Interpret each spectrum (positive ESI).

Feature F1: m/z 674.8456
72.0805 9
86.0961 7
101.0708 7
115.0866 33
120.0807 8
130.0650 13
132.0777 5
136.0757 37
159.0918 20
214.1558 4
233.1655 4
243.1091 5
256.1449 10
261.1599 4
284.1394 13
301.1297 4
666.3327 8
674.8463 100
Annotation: Low-mass fragments fit 115.0866 C5H11N2O+, 101.0708 C4H9N2O+, 86.0961 C5H12N+, 72.0805 C4H10N+. Retention 622 s.

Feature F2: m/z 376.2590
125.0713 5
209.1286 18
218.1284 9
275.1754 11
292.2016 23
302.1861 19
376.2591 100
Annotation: [M+H]+ of C21H33N3O3; best candidate, uncertain: CC(C)(C)C(=O)Nc1cc(NC(=O)C(C)(C)C)cc(NC(=O)C(C)(C)C)c1. Retention 568 s.
Chance of each structure for C21H33N3O3 [M+H]+: CC(C)(C)C(=O)Nc1cc(NC(=O)C(C)(C)C)cc(NC(=O)C(C)(C)C)c1, p=0.68 | something else, p=0.32
Fragment ions: m/z 125.0713 C6H9N2O+ | m/z 209.1286 C11H17N2O2+ | m/z 218.1284 C12H16N3O+ | m/z 275.1754 C16H23N2O2+ | m/z 292.2016 C16H26N3O2+ loss of C5H8O | m/z 302.1861 C17H24N3O2+ loss of C4H10O | m/z 376.2591 C21H34N3O3+ precursor

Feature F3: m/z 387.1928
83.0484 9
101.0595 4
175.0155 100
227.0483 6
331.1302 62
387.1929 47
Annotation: Tentative composition C21H27N2O5+. A better scan would help confirm this. Retention 598 s.
Fragment ions: m/z 83.0484 C5H7O+ | m/z 331.1302 C17H19N2O5+ loss of C4H8 | m/z 387.1929 C21H27N2O5+ precursor

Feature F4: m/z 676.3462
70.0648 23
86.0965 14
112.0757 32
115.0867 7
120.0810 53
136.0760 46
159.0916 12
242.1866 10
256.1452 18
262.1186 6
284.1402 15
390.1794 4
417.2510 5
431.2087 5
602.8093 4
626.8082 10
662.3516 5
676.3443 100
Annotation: Low-mass fragments fit 115.0867 C5H11N2O+, 86.0965 C5H12N+, 70.0648 C4H8N+. Retention 674 s.

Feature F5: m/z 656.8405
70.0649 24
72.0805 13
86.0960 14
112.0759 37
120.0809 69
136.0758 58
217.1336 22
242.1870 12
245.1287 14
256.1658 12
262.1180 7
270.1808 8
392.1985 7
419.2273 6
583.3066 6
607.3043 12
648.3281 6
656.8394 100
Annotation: Low-mass fragments fit 86.0960 C5H12N+, 72.0805 C4H10N+, 70.0649 C4H8N+. Retention 714 s.

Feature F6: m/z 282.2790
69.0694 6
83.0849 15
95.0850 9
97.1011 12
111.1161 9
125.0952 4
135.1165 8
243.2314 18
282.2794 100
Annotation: Composition C18H36NO+; not identified further. Retention 891 s.
Fragment ions: m/z 69.0694 C5H9+ | m/z 83.0849 C6H11+ | m/z 95.0850 C7H11+ | m/z 97.1011 C7H13+ | m/z 111.1161 C8H15+ | m/z 125.0952 C8H13O+ | m/z 135.1165 C10H15+ | m/z 282.2794 C18H36NO+ precursor

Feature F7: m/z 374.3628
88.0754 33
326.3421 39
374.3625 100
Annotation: [M+H]+ of C22H47NO3; a weak lead is N,N-bis(2-hydroxyethyl)octadecan-1-amine oxide, CCCCCCCCCCCCCCCCCC[N+]([O-])(CCO)CCO or something close to it. A better scan would help confirm this. Retention 816 s.
Chance of each structure for C22H47NO3 [M+H]+: N,N-bis(2-hydroxyethyl)octadecan-1-amine oxide, CCCCCCCCCCCCCCCCCC[N+]([O-])(CCO)CCO, p=0.52 | something else, p=0.48
Fragment ions: m/z 88.0754 C4H10NO+ | m/z 326.3421 C21H44NO+ loss of CH4O2 | m/z 374.3625 C22H48NO3+ precursor

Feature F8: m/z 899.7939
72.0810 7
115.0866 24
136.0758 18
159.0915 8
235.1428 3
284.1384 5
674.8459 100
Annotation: Low-mass fragments fit 115.0866 C5H11N2O+, 72.0810 C4H10N+. Retention 623 s.

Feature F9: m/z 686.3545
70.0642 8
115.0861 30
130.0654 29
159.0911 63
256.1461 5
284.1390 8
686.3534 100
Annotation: Low-mass fragments fit 130.0654 C9H8N+, 115.0861 C5H11N2O+, 70.0642 C4H8N+. Retention 645 s.

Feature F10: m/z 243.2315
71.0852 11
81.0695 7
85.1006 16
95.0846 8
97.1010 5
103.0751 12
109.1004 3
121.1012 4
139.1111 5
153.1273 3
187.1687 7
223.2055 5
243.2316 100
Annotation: Likely formula C15H30O2 ([M+H]+, ion C15H31O2+). Class: Fatty Acyls. Retention 889 s.
Chance of each structure for C15H30O2 [M+H]+: Pentadecanoic acid, CCCCCCCCCCCCCCC(=O)O, p=0.24 | Methyl tetradecanoate, CCCCCCCCCCCCCC(=O)OC, p=0.06 | something else, p=0.70
Fragment ions: m/z 71.0852 C5H11+ | m/z 81.0695 C6H9+ | m/z 85.1006 C6H13+ | m/z 95.0846 C7H11+ | m/z 97.1010 C7H13+ | m/z 103.0751 C5H11O2+ | m/z 109.1004 C8H13+ | m/z 121.1012 C9H13+ | m/z 187.1687 C11H23O2+ loss of C4H8 | m/z 243.2316 C15H31O2+ precursor

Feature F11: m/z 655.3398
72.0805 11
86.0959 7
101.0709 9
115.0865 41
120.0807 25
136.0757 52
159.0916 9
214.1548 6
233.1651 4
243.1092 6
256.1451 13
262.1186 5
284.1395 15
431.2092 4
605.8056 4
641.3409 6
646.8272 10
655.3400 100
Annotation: Low-mass fragments fit 115.0865 C5H11N2O+, 101.0709 C4H9N2O+, 86.0959 C5H12N+, 72.0805 C4H10N+. Retention 647 s.

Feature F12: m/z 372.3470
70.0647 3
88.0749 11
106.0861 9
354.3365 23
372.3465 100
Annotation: Likely formula C22H45NO3 ([M+H]+, ion C22H46NO3+). Retention 551 s.
Chance of each structure for C22H45NO3 [M+H]+: N,N-bis(2-hydroxyethyl)octadecanamide, CCCCCCCCCCCCCCCCCC(=O)N(CCO)CCO, p=0.30 | N-(1,3-dihydroxybutan-2-yl)octadecanamide, CCCCCCCCCCCCCCCCCC(=O)NC(CO)C(C)O, p=0.03 | something else, p=0.67
Fragment ions: m/z 70.0647 C4H8N+ | m/z 88.0749 C4H10NO+ | m/z 106.0861 C4H12NO2+ | m/z 354.3365 C22H44NO2+ loss of H2O | m/z 372.3465 C22H46NO3+ precursor

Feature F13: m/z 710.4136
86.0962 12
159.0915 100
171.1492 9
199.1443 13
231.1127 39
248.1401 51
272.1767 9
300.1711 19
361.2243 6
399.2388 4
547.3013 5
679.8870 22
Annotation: Low-mass fragments fit 86.0962 C5H12N+. Retention 642 s.

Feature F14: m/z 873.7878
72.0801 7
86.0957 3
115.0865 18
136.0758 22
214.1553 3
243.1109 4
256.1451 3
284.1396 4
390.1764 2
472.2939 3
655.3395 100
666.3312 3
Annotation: Low-mass fragments fit 115.0865 C5H11N2O+, 72.0801 C4H10N+. Retention 648 s.

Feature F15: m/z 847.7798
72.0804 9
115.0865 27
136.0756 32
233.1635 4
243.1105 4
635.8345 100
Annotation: Low-mass fragments fit 115.0865 C5H11N2O+, 72.0804 C4H10N+. Retention 683 s.

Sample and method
Mass spectrometer: impact II
Run details: run type: medium control; time: 24 h; dose: 30 uM; medium: SCFM2; extract: ethyl acetate liquid-liquid
Dataset: Burkholderia trimethoprim SCFM2vsLB
